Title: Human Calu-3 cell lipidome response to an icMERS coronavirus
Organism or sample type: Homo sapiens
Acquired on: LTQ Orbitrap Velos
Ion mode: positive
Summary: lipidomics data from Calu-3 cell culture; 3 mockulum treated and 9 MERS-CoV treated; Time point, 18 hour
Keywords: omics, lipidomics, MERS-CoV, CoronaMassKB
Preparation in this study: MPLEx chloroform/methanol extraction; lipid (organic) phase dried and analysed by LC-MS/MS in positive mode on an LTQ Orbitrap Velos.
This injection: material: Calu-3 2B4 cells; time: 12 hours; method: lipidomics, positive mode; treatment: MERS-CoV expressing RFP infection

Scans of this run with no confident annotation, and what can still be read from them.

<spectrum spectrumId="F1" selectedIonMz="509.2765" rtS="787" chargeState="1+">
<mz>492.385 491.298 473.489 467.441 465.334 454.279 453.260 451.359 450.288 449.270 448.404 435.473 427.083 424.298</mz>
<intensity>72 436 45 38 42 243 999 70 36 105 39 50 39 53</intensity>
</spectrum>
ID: The ion is C29H43NaO4P+. Another ion of the same compound would help confirm this.

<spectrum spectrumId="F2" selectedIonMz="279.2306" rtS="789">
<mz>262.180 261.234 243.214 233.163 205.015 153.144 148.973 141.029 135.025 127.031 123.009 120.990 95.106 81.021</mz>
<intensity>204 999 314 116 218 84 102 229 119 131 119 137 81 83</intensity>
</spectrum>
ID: The ion is C18H31O2+. A better scan would help confirm this. Much of the strong signal is not assigned to this ion.

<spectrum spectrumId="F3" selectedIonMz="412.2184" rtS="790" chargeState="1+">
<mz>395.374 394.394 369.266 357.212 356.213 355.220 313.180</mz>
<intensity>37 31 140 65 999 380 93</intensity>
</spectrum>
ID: The ion is C21H31N3NaO4+. Another ion of the same compound would help confirm this.

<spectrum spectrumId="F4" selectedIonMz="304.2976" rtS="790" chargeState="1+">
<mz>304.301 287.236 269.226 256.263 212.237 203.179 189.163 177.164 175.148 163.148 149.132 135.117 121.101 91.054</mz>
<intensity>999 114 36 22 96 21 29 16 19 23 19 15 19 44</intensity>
<annotation>"C21H38N+ precursor" "" "" "" "C14H30N+ (C7H8 lost)" "C15H23+" "C14H21+" "C13H21+" "C13H19+" "C12H19+" "C11H17+" "C10H15+" "C9H13+" "C7H7+"</annotation>
</spectrum>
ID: The ion is C21H38N+. Estimated probability 0.96.

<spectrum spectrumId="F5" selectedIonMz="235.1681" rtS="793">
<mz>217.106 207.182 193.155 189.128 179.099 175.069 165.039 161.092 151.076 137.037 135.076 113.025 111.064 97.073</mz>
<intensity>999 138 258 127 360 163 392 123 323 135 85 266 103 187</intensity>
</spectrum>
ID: Ion formula probably C15H23O2+. Much of the strong signal is not assigned to this ion.

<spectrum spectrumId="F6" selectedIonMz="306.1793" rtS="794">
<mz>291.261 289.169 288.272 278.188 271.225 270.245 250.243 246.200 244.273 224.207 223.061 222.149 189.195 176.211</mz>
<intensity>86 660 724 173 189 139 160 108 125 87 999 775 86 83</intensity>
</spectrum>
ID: Ion formula probably C16H24N3O3+. A better scan would help confirm this.

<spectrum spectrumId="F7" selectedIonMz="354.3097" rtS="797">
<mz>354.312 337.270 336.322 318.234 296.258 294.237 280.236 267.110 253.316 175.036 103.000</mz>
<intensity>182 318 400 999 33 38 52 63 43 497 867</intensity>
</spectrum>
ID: Likely siloxane background ion. A better scan would help confirm this. Estimated probability 0.93.

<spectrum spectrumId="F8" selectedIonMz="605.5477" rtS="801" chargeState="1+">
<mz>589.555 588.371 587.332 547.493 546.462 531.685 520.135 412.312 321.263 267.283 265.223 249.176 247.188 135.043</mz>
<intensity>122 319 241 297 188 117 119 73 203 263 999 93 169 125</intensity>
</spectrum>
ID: Ion formula probably C39H73O4+.

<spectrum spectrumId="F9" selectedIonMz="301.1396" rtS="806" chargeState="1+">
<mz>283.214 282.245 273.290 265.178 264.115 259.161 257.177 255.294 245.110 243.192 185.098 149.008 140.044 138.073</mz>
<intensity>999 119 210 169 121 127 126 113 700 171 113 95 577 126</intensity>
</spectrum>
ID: Ion formula probably C16H22NaO4+. Much of the strong signal is not assigned to this ion.

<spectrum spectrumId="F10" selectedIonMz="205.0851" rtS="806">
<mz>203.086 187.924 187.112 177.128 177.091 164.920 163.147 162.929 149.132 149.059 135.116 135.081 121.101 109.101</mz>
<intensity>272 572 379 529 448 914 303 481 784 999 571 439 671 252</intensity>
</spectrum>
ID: The ion is C12H13O3+. A better scan would help confirm this.

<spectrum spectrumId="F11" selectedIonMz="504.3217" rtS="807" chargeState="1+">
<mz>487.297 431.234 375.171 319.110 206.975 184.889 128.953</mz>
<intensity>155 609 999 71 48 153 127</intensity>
<annotation>"C29H44O4P+ (NH3 lost)" "C25H36O4P+ (C4H11N lost)" "C21H28O4P+" "C17H20O4P+" "" "" ""</annotation>
</spectrum>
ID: Ion formula probably C29H47NO4P+. Estimated probability 0.59.
Chance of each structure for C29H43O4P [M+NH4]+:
CC(C)(C)c1cc2c(c(C(C)(C)C)c1)OP(=O)(O)Oc1c(cc(C(C)(C)C)cc1C(C)(C)C)C2, p=0.47
not listed, p=0.53

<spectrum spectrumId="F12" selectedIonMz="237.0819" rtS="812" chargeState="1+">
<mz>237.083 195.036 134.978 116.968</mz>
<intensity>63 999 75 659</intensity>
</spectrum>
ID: Probably not a sample metabolite as such: calcium adduct ion, CaC8H21O3S+. Estimated probability 0.93.

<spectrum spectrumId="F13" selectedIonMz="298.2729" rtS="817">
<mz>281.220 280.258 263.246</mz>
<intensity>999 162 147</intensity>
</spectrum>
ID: The ion is C18H36NO2+. A better scan would help confirm this. Much of the strong signal is not assigned to this ion.

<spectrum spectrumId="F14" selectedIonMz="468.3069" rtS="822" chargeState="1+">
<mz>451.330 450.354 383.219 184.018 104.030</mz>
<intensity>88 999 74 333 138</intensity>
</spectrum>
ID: Ion formula probably C22H47NO7P+. A better scan would help confirm this. Much of the strong signal is not assigned to this ion.

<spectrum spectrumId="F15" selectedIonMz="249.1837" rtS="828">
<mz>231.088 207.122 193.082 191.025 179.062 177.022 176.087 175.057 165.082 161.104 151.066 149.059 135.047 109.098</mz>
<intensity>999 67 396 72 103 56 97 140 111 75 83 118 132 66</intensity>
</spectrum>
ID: The ion is C16H25O2+. A better scan would help confirm this. Much of the strong signal is not assigned to this ion.

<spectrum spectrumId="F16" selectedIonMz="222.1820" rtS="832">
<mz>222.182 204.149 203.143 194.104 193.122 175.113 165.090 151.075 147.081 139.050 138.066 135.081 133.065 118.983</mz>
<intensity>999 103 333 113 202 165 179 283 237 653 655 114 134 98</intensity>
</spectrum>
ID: The ion is C12H25NNaO+. Another ion of the same compound would help confirm this.

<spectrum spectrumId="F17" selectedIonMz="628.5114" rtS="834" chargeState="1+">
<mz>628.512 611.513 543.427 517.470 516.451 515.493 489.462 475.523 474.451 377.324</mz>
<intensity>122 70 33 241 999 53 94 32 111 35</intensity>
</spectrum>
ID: Tentative formulas, best first: C36H70NO7+ (score 0.59, explains 54%). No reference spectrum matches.

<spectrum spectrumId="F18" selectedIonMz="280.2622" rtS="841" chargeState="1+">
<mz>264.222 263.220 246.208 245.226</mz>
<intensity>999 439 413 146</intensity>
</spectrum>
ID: Ion formula probably C18H34NO+. Much of the strong signal is not assigned to this ion.

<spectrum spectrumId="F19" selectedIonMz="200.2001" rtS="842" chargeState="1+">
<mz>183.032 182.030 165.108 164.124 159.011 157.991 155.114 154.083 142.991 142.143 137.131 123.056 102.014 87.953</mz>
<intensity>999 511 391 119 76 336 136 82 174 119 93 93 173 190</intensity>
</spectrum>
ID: Ion formula probably C12H26NO+. Much of the strong signal is not assigned to this ion.

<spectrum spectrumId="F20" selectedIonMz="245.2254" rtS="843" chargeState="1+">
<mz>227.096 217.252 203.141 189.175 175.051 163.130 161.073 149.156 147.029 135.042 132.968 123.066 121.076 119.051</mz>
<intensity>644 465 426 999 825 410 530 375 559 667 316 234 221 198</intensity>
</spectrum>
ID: The ion is C18H29+. A better scan would help confirm this. Much of the strong signal is not assigned to this ion.

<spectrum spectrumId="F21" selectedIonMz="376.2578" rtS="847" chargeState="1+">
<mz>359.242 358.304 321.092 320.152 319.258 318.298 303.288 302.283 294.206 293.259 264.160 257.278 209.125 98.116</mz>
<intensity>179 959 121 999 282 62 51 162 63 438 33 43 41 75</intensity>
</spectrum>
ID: Ion formula probably C21H34N3O3+. A better scan would help confirm this.

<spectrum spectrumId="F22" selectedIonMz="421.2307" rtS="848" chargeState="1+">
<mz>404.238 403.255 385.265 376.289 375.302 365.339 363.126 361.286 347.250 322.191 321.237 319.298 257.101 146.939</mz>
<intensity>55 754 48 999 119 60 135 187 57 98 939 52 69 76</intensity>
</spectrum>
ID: The ion is C18H39NaO7P+. A better scan would help confirm this.

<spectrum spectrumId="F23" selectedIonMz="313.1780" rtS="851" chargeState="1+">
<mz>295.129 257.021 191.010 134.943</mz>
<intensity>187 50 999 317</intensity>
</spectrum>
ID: The ion is C20H25O3+. A better scan would help confirm this. Much of the strong signal is not assigned to this ion.

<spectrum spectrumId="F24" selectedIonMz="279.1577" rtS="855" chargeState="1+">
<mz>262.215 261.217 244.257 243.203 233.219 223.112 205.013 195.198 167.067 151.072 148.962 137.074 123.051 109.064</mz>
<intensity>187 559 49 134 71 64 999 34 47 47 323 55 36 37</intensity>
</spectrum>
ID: Ion formula probably C16H23O4+. Much of the strong signal is not assigned to this ion.

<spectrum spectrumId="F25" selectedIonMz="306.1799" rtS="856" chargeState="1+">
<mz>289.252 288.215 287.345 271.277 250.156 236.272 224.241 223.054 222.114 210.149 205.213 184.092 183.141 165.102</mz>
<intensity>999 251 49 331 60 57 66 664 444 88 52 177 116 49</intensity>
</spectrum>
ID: Ion formula probably C16H24N3O3+. A better scan would help confirm this. Much of the strong signal is not assigned to this ion.

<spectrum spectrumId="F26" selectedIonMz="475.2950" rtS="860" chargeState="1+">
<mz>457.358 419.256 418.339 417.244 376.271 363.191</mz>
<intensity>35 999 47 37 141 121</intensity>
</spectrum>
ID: The ion is C28H44O4P+. A better scan would help confirm this. Much of the strong signal is not assigned to this ion.

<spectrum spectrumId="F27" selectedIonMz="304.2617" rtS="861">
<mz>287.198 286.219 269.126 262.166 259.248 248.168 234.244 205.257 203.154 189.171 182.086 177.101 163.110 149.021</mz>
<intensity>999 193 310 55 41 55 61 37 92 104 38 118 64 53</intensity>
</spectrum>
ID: The ion is C20H34NO+. A better scan would help confirm this. Much of the strong signal is not assigned to this ion.

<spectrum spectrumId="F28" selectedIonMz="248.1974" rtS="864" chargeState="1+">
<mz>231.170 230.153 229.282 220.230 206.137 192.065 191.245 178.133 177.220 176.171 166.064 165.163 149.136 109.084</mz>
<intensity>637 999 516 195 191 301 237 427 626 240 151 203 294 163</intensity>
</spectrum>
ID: Ion formula probably C14H27NNaO+. Another ion of the same compound would help confirm this. Much of the strong signal is not assigned to this ion.

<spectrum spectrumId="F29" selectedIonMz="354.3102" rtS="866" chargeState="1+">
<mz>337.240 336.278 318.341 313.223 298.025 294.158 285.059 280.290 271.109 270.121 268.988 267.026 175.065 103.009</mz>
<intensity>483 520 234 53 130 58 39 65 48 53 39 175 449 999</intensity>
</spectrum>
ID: Likely siloxane background ion. A better scan would help confirm this. Estimated probability 0.93.
